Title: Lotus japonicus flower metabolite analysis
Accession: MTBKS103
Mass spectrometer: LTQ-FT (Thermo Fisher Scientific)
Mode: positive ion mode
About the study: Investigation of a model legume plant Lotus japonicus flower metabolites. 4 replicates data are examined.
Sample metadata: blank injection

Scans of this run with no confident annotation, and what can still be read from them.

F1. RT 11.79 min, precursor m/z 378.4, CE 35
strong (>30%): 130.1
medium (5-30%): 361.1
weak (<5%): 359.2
Ion formula probably C21H48NO4+. This spectrum alone may not be enough to confirm it. Estimated probability 0.76.

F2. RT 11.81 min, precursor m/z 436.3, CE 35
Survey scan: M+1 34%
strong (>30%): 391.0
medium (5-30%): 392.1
Ion formula probably C26H46NO4+. This spectrum alone may not be enough to confirm it.

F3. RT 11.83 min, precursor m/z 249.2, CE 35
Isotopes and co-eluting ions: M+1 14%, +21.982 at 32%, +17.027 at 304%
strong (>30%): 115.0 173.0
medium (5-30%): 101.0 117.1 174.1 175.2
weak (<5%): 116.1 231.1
Ion formula probably C13H29O4+. This spectrum alone may not be enough to confirm it.
